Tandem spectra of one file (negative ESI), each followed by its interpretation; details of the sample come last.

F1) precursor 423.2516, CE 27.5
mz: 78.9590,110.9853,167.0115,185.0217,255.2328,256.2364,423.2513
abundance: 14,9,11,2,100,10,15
annotation: O3P-,CH4O4P-,C4H8O5P-,-,C16H31O2-,-,precursor
Result: [M-H]- of C20H41O7P; a weak lead is CCCCCCCCCCCCCCCC(=O)OCC(O)COP(=O)(O)OC or something close to it. Class: Glycerophospholipids. Confidence 0.56.
Ranked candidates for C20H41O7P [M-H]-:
- 56% CCCCCCCCCCCCCCCC(=O)OCC(O)COP(=O)(O)OC
- 4% CCCCCCCCCCCCCCCC(=O)OC(CO)COP(=O)(O)OC (in silico)
- 4% (2-methoxy-3-phosphonooxypropyl) hexadecanoate, CCCCCCCCCCCCCCCC(=O)OCC(COP(=O)(O)O)OC
- 36% none of these

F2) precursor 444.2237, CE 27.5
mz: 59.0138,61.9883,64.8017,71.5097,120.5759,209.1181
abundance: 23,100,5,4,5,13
annotation: C2H3O2-,-,-,-,-,C12H17O3-
Result: Best ion formula, uncertain: C21H34NO9-. Confidence 0.81.

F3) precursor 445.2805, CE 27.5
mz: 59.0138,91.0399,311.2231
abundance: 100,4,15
annotation: C2H3O2-,-,C18H31O4-
Result: Best ion formula, uncertain: C23H41O8-. Confidence 0.73.

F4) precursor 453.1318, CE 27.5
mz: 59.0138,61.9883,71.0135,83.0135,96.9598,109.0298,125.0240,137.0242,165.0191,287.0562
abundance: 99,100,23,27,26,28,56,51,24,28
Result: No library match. No confident formula. By mass alone: 137.0242 C7H5O3-, 109.0298 C6H5O2-, 83.0135 C4H3O2-, 71.0135 C3H3O2-, 59.0138 C2H3O2-.

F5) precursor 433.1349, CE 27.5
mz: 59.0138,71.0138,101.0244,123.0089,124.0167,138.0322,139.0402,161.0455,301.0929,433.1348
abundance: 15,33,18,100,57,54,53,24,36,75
annotation: C2H3O2-,C3H3O2-,C4H5O3-,-,C6H4O3-•,C7H6O3-•,C7H7O3-,C6H9O5-,C13H17O8-,precursor
Result: [M-H]- of C18H26O12; a weak lead is COc1cc(OC2OC(CO)C(O)C(O)C2OC2OCC(O)(CO)C2O)ccc1O or something close to it. Class: Organooxygen compounds. Confidence 0.52.
Ranked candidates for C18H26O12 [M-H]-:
- 20% COc1cc(OC2OC(CO)C(O)C(O)C2OC2OCC(O)(CO)C2O)ccc1O
- 80% none of these

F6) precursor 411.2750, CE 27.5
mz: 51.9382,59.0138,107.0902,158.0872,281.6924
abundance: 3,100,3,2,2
annotation: -,C2H3O2-,-,-,-
Result: Ion C23H39O6-, likely [M-H]- of C23H40O6; structure open. Confidence 0.85.

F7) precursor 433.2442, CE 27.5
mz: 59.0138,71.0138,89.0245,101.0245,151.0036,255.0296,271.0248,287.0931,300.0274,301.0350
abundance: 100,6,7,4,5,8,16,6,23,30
annotation: C2H3O2-,C3H3O2-,C3H5O3-,C4H5O3-,-,-,-,-,-,-
Result: Best ion formula, uncertain: C21H37O9-. Confidence 0.81.

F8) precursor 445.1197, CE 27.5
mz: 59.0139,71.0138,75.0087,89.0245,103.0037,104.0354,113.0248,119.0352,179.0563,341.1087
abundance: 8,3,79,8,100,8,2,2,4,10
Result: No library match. Candidate ion formulas, none certain: C28H17N2O4- (80% of fragment height). Top candidate: [M-H]- of C28H18N2O4. Under C28H17N2O4-: fragment formulas: 341.1087 C25H13N2-, 103.0037 C3H3O4-, 75.0087 C2H3O3-, 59.0139 C2H3O2-.

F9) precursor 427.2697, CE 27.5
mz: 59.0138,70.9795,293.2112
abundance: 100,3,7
annotation: C2H3O2-,-,-
Result: Best ion formula, uncertain: C23H39O7-. Confidence 0.80.

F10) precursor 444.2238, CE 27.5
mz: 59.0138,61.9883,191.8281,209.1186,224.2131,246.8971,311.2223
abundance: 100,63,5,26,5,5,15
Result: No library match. Candidate ion formulas, none certain: C21H34NO9- (80% of fragment height). Under C21H34NO9-: main product ions: 311.2223 C18H31O4-, 209.1186 C12H17O3-, 59.0138 C2H3O2-.

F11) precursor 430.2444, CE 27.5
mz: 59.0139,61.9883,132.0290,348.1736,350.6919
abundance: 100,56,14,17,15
annotation: C2H3O2-,-,-,-,-
Result: Best ion formula, uncertain: C21H36NO8-. Confidence 0.71.

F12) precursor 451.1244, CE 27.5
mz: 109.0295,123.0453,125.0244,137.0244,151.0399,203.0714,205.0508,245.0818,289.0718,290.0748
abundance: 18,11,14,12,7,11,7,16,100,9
annotation: C6H5O2-,C7H7O2-,C6H5O3-,C7H5O3-,C8H7O3-,C12H11O3-,C11H9O4-,C14H13O4-,C15H13O6-,-
Result: [M-H]- of C21H24O11; a weak lead is Catechin 7-O-glucopyranoside, OCC1OC(Oc2cc(O)c3c(c2)OC(c2ccc(O)c(O)c2)C(O)C3)C(O)C(O)C1O or something close to it. Class: Flavonoids. Confidence 0.52.
Ranked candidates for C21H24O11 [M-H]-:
- 38% Catechin 7-O-glucopyranoside, OCC1OC(Oc2cc(O)c3c(c2)OC(c2ccc(O)c(O)c2)C(O)C3)C(O)C(O)C1O
- 14% Catechin-5-O-glucoside, OCC1OC(Oc2cc(O)cc3c2CC(O)C(c2ccc(O)c(O)c2)O3)C(O)C(O)C1O
- 48% none of these

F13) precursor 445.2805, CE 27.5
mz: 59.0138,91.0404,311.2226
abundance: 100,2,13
annotation: C2H3O2-,-,C18H31O4-
Result: Best ion formula, uncertain: C23H41O8-. Confidence 0.73.

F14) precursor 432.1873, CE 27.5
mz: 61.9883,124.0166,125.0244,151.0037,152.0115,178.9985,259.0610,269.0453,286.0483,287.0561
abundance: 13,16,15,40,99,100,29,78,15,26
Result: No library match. No confident formula. By mass alone: 125.0244 C6H5O3-.

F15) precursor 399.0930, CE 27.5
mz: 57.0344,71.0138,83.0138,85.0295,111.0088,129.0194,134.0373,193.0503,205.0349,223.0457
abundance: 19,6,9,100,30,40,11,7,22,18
annotation: C3H5O-,C3H3O2-,C4H3O2-,C4H5O2-,C5H3O3-,C5H5O4-,C8H6O2-•,C10H9O4-,C7H9O7-,C7H11O8-
Result: [M-H]- of C17H20O11; a weak lead is COc1cc(C=CC(=O)OC(C(=O)O)C(O)C(OC)C(O)C(=O)O)ccc1O or something close to it. Confidence 0.52.
Ranked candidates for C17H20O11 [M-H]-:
- 23% COc1cc(C=CC(=O)OC(C(=O)O)C(O)C(OC)C(O)C(=O)O)ccc1O
- 77% none of these

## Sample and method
Organism listed for the study: Saraca dives
Mass spectrometer: Q Exactive
Project: Reference metabolome of Saraca dives, several tissues, redundant spectra removed
